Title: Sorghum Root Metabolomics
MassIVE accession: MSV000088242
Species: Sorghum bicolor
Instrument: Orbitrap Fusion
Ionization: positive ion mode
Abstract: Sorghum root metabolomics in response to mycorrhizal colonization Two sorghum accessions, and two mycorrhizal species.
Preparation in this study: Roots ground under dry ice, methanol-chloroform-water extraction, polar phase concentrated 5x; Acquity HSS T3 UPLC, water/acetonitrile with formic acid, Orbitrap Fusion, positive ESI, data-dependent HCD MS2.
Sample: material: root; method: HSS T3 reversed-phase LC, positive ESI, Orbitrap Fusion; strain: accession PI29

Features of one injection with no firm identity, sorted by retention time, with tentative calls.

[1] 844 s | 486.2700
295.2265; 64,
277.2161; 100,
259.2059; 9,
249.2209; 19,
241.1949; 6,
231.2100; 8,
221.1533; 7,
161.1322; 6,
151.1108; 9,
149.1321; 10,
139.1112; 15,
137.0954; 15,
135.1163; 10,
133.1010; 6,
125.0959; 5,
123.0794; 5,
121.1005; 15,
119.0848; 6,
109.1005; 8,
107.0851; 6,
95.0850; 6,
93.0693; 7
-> Best ion formula, uncertain: C24H40NO9+. A better scan would help confirm this. Estimated probability 0.78.
Annotated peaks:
- 295.2265 C18H31O3+
- 277.2161 C18H29O2+
- 249.2209 C17H29O+
- 241.1949 C18H25+
- 231.2100 C17H27+
- 221.1533 C14H21O2+
- 161.1322 C12H17+
- 151.1108 C10H15O+
- 149.1321 C11H17+
- 139.1112 C9H15O+
- 137.0954 C9H13O+
- 135.1163 C10H15+
- 133.1010 C10H13+
- 125.0959 C8H13O+
- 123.0794 C8H11O+
- 121.1005 C9H13+
- 119.0848 C9H11+
- 109.1005 C8H13+
- 107.0851 C8H11+
- 95.0850 C7H11+
- 93.0693 C7H9+

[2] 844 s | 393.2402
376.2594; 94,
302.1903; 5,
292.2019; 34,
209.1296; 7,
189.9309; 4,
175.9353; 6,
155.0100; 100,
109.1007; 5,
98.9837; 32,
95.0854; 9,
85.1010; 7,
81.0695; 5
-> Best ion formula, uncertain: C19H38O6P+. Estimated probability 0.66.
Annotated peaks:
- 292.2019 C18H28O3+•
- 209.1296 C9H22O3P+
- 155.0100 C3H8O5P+
- 109.1007 C8H13+
- 98.9837 H4O4P+
- 95.0854 C7H11+
- 85.1010 C6H13+
- 81.0695 C6H9+
Candidates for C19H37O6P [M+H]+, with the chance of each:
- 0.45 CPA(16:0/0:0), CCCCCCCCCCCCCCCC(=O)OCC1COP(=O)(O)O1
- 0.55 none of these

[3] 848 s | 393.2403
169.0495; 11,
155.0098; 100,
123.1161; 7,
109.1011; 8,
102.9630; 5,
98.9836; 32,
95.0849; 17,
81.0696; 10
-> The ion is C19H38O6P+. Class: Glycerophospholipids. Estimated probability 0.99.
Annotated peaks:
- 155.0098 C3H8O5P+
- 123.1161 C9H15+
- 109.1011 C8H13+
- 98.9836 H4O4P+
- 95.0849 C7H11+
- 81.0696 C6H9+

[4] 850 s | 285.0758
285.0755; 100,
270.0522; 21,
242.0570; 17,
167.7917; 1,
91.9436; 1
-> Likely formula C16H12O5 ([M+H]+, ion C16H13O5+). Estimated probability 0.88.
Annotated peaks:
- 285.0755 precursor
- 270.0522 C15H10O5+•
- 242.0570 C14H10O4+•
Candidates, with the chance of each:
- 0.14 2-(3-hydroxy-4-methoxyphenyl)chromenylium-5,7-diol, COc1ccc(-c2ccc3c(O)cc(O)cc3[o+]2)cc1O as [M]+
- 0.08 Obtusifolin, COc1c(O)c(C)cc2c1C(=O)c1c(O)cccc1C2=O as [M+H]+
- 0.78 none of these

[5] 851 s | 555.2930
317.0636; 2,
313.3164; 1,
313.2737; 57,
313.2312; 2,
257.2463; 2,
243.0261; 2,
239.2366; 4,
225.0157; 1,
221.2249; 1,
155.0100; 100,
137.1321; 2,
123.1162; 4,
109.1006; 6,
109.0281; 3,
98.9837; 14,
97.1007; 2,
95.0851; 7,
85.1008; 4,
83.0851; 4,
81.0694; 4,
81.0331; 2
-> Likely the lipid LPI 16:0 (C25H49O12P, [M+H-H2O]+). Estimated probability 0.82.
Annotated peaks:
- 155.0100 C3H8O5P+
- 109.1006 C8H13+
- 98.9837 H4O4P+
- 95.0851 C7H11+
- 85.1008 C6H13+

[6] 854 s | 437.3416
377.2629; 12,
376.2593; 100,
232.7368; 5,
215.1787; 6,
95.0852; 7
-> The ion is C30H45O2+. A better scan would help confirm this. Some main peaks are unassigned, so the spectrum may be mixed.

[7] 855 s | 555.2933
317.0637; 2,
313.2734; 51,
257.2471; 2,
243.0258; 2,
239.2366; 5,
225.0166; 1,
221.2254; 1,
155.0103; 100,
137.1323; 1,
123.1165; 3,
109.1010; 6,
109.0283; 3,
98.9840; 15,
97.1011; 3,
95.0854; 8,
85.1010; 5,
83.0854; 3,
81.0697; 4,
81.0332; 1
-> Likely the lipid LPI 16:0 (C25H49O12P, [M+H-H2O]+). Estimated probability 0.82.
Annotated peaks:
- 313.2734 C19H37O3+
- 239.2366 C16H31O+
- 155.0103 C3H8O5P+
- 109.1010 C8H13+
- 98.9840 H4O4P+
- 95.0854 C7H11+
- 85.1010 C6H13+

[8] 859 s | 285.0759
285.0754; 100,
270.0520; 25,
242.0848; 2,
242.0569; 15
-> Likely formula C16H12O5 ([M+H]+, ion C16H13O5+). Estimated probability 0.72.
Annotated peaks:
- 285.0754 precursor
- 270.0520 C15H10O5+•
- 242.0569 C14H10O4+•
Candidates, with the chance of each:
- 0.08 2-(3-hydroxy-4-methoxyphenyl)chromenylium-5,7-diol, COc1ccc(-c2ccc3c(O)cc(O)cc3[o+]2)cc1O as [M]+
- 0.05 biochanin A, COc1ccc(-c2coc3cc(O)cc(O)c3c2=O)cc1 as [M+H]+
- 0.05 Acacetin, COc1ccc(-c2cc(=O)c3c(O)cc(O)cc3o2)cc1 as [M+H]+
- 0.82 none of these
